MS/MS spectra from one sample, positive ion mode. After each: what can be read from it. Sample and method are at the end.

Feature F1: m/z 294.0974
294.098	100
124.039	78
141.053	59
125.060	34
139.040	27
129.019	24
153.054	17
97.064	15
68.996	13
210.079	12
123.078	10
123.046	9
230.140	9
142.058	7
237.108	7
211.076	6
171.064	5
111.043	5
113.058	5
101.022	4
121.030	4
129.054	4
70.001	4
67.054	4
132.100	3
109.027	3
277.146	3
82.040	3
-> Low-mass fragments fit 153.054 C8H9O3+, 129.054 C6H9O3+, 124.039 C6H6NO2+, 111.043 C6H7O2+, 101.022 C4H5O3+. RT = 0.4 min

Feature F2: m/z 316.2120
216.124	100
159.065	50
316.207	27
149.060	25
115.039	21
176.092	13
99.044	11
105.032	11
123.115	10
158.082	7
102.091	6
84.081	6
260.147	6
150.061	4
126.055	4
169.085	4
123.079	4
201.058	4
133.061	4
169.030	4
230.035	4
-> Ion formula C16H30NO5+; adduct and structure open. RT = 1.3 min

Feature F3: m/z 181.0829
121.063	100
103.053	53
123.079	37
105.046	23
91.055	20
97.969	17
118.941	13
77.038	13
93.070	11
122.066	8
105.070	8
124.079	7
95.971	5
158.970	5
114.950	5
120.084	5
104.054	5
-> No confident match or formula. RT = 1.9 min

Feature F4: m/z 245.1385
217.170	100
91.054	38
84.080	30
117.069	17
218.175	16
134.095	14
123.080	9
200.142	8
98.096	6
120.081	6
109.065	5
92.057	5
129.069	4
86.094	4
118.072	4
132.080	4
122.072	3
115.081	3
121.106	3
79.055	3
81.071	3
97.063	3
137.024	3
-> Low-mass fragments fit 134.095 C9H12N+, 109.065 C7H9O+, 98.096 C6H12N+, 84.080 C5H10N+. Commonly read as 84.080 (lysine or pipecolate immonium), though other structures fit. RT = 2.3 min

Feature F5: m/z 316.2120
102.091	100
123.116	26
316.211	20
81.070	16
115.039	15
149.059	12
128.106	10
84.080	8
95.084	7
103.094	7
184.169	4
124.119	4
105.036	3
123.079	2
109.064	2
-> C16H30NO5+; most likely C16H29NO5 as [M+H]+. No structure assigned. Likely class: Fatty Acyls. RT = 2.3 min.
Peak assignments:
316.211 = precursor
184.169 = C11H22NO+ (loss of C5H8O4)
149.059 = C9H9O2+ (loss of C7H21NO3)
128.106 = C7H14NO+ (loss of C9H16O4)
123.116 = C9H15+ (loss of C7H15NO5)
115.039 = C5H7O3+
102.091 = C5H12NO+
95.084 = C7H11+
84.080 = C5H10N+
81.070 = C6H9+
Possible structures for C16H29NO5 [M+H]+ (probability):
COC(=O)CCC(=O)OCCN1C(C)(C)CC(O)CC1(C)C (0.11)
CC1(C)CC(OC(=O)CCCC(=O)O)CC(C)(C)N1CCO (in silico) (0.03)
COC(=O)CCC(=O)OC1CC(C)(C)N(CCO)C(C)(C)C1 (in silico) (0.03)
none of these (0.83)

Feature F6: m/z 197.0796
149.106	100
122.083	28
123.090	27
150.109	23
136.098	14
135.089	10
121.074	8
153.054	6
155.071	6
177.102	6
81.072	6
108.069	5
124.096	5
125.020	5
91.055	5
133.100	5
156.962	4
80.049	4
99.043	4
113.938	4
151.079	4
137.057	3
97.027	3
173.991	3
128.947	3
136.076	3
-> Low-mass fragments fit 153.054 C8H9O3+. RT = 2.6 min

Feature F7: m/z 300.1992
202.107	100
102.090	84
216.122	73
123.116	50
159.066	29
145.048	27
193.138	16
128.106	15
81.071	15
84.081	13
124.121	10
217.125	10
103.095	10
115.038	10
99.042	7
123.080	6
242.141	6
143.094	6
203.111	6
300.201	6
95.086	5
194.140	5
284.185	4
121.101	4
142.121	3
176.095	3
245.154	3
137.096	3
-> Reads as magnesium adduct ion (MgC12H31NO4Na+). RT = 2.6 min

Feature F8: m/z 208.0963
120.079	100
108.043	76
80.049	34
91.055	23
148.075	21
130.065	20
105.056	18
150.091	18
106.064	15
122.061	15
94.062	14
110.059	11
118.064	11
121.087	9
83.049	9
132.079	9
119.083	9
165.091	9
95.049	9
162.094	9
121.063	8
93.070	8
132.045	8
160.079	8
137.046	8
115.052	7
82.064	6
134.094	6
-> C11H14NO3+; most likely C11H13NO3 as [M+H]+. No structure assigned. RT = 2.7 min.
Peak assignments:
165.091 = C10H13O2+ (loss of HNCO)
150.091 = C9H12NO+ (loss of C2H2O2)
148.075 = C9H10NO+ (loss of C2H4O2)
132.079 = C9H10N+ (loss of C2H4O3)
130.065 = C9H8N+ (loss of C2H6O3)
121.063 = C8H9O+ (loss of C3H5NO2)
120.079 = C8H10N+ (loss of C3H4O3)
118.064 = C8H8N+ (loss of C3H6O3)
110.059 = C6H8NO+ (loss of C5H6O2)
108.043 = C6H6NO+ (loss of C5H8O2)
106.064 = C7H8N+ (loss of C4H6O3)
105.056 = C7H7N+•
95.049 = C6H7O+ (loss of C5H7NO2)
93.070 = C7H9+ (loss of C4H5NO3)
83.049 = C5H7O+ (loss of C6H7NO2)
82.064 = C5H8N+ (loss of C6H6O3)
80.049 = C5H6N+ (loss of C6H8O3)
Possible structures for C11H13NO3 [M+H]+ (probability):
Toloxatone, Cc1cccc(N2CC(CO)OC2=O)c1 (0.20)
CC(C)C1C(=O)OCc2ccc(C=O)n21 (0.06)
none of these (0.74)

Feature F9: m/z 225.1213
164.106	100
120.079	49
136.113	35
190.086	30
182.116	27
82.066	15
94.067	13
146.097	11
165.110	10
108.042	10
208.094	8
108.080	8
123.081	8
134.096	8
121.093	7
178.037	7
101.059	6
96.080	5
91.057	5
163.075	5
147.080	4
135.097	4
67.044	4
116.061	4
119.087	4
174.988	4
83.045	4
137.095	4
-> Low-mass fragments fit 134.096 C9H12N+, 120.079 C8H10N+, 108.080 C7H10N+, 101.059 C5H9O2+, 96.080 C6H10N+. Commonly read as 120.079 (phenylalanine immonium), though other structures fit. RT = 2.7 min

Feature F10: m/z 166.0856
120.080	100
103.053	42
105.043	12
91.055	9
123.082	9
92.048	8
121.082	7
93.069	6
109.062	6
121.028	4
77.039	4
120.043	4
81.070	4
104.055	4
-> [M+H]+ of C9H11NO2, probably Phenylalanine, NC(Cc1ccccc1)C(=O)O. Likely class: Carboxylic acids and derivatives. A better scan would help confirm this. RT = 2.8 min.
Peak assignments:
121.028 = C7H5O2+ (loss of C2H7N)
120.080 = C8H10N+ phenylalanine immonium
120.043 = C7H6NO+ (loss of C2H6O)
103.053 = C8H7+ (loss of CH5NO2)
93.069 = C7H9+ (loss of C2H3NO2)
77.039 = C6H5+ phenyl
Possible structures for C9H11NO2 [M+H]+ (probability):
Phenylalanine, NC(Cc1ccccc1)C(=O)O (0.83)
none of these (0.17)

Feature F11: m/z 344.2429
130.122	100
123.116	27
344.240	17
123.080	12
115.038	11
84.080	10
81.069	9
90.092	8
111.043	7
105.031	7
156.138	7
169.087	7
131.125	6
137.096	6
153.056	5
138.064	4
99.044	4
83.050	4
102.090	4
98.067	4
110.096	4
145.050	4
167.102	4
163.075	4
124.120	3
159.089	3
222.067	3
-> C18H34NO5+; most likely C18H33NO5 as [M+H]+. No structure assigned. RT = 2.9 min.
Peak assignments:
344.240 = precursor
156.138 = C9H18NO+ (loss of C9H16O4)
137.096 = C9H13O+
130.122 = C7H16NO+
123.116 = C9H15+
115.038 = C5H7O3+
111.043 = C6H7O2+
102.090 = C5H12NO+
99.044 = C5H7O2+
84.080 = C5H10N+
81.069 = C6H9+

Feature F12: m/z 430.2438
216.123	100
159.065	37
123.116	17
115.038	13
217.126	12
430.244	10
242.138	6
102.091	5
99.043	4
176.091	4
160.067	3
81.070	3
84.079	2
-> [M+H]+ of C21H35NO8, probably COC(=O)CCC(=O)OCCN1C(C)(C)CC(OC(=O)CCC(=O)OC)CC1(C)C. Likely class: Carboxylic acids and derivatives. RT = 3.0 min.
Peak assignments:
430.244 = precursor
242.138 = C12H20NO4+ (loss of C9H16O4)
216.123 = C10H18NO4+
159.065 = C7H11O4+
123.116 = C9H15+
115.038 = C5H7O3+
102.091 = C5H12NO+
99.043 = C5H7O2+
Possible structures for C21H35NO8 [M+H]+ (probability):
COC(=O)CCC(=O)OCCN1C(C)(C)CC(OC(=O)CCC(=O)OC)CC1(C)C (0.78)
none of these (0.22)

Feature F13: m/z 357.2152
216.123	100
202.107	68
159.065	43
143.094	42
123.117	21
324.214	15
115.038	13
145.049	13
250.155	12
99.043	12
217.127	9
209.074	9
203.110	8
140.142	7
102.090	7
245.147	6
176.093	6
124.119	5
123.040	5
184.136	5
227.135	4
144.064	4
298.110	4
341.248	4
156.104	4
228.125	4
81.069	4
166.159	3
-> Reads as magnesium adduct ion (MgC17H34N2O2Cl+). RT = 3.0 min

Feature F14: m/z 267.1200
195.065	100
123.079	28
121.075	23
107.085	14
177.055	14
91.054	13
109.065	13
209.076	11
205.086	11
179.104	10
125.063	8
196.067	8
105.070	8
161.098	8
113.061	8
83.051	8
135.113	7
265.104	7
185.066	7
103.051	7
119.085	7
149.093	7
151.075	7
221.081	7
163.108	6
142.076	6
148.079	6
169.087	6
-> Tentative composition C12H20NaO5+. RT = 3.0 min

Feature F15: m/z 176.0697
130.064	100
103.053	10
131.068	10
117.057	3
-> [M+H]+ of C10H9NO2, probably Indole-3-acetic acid, O=C(O)Cc1c[nH]c2ccccc12. Likely class: Indoles and derivatives. RT = 3.1 min.
Peak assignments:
130.064 = C9H8N+ indolylmethyl (quinolinium)
103.053 = C8H7+ (loss of C2H3NO2)
Possible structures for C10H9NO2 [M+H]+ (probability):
Indole-3-acetic acid, O=C(O)Cc1c[nH]c2ccccc12 (0.71)
none of these (0.29)

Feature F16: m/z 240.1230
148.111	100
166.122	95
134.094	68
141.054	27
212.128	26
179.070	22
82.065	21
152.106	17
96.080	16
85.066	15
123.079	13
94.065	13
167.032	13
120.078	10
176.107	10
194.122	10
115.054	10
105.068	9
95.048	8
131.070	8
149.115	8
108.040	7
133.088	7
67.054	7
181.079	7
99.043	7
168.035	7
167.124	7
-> C12H18NO4+; most likely C12H17NO4 as [M+H]+. No structure assigned. RT = 3.2 min.
Peak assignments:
179.070 = C10H11O3+ (loss of C2H7NO)
176.107 = C11H14NO+ (loss of CH2O2 + H2O)
167.032 = C8H7O4+ (loss of C4H11N)
166.122 = C10H16NO+ (loss of C2H2O3)
152.106 = C9H14NO+ (loss of C3H4O3)
148.111 = C10H14N+ (loss of C2H4O4)
141.054 = C7H9O3+ (loss of C5H9NO)
131.070 = C6H11O3+ (loss of C6H7NO)
115.054 = C9H7+ (loss of C3H11NO4)
105.068 = C8H9+ (loss of C4H9NO4)
99.043 = C5H7O2+ (loss of C7H11NO2)
96.080 = C6H10N+ (loss of C6H8O4)
95.048 = C6H7O+ (loss of C6H11NO3)
94.065 = C6H8N+ (loss of C6H10O4)
82.065 = C5H8N+ (loss of C7H10O4)
67.054 = C5H7+ (loss of C7H11NO4)

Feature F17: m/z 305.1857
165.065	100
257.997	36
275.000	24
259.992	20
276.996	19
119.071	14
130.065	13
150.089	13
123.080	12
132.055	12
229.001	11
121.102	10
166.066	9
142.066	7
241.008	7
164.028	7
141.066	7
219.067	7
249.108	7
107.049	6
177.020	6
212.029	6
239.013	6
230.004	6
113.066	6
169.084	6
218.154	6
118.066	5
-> C17H25N2O3+; most likely C17H24N2O3 as [M+H]+. No structure assigned. RT = 3.2 min

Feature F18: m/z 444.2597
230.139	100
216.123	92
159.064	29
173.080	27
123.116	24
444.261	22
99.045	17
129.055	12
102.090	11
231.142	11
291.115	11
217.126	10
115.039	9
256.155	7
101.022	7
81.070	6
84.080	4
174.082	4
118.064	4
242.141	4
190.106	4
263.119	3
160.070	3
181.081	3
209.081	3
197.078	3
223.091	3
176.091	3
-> Tentative composition C22H38NO8+. RT = 3.2 min

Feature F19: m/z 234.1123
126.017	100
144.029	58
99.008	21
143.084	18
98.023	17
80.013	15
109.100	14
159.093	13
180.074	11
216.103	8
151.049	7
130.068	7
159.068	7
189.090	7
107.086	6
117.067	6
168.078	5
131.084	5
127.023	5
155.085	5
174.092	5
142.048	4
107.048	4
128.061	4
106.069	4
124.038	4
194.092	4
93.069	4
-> Tentative composition C13H16NO3+. This spectrum alone may not be enough to confirm it. RT = 3.2 min.
Peak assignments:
189.090 = C12H13O2+ (loss of CH3NO)
155.085 = C12H11+ (loss of CH5NO3)
143.084 = C11H11+ (loss of C2H5NO3)
142.048 = C6H8NO3+ (loss of C7H8)
131.084 = C10H11+ (loss of C3H5NO3)
126.017 = C5H4NO3+ (loss of C8H12)
109.100 = C8H13+ (loss of C5H3NO3)
107.048 = C7H7O+ (loss of C6H9NO2)
99.008 = C4H3O3+ (loss of C9H13N)
98.023 = C4H4NO2+ (loss of C9H12O)
80.013 = C4H2NO+ (loss of C9H14O2)

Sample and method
Species: Acrodontium salmoneum
MS platform: impact HD
Preparation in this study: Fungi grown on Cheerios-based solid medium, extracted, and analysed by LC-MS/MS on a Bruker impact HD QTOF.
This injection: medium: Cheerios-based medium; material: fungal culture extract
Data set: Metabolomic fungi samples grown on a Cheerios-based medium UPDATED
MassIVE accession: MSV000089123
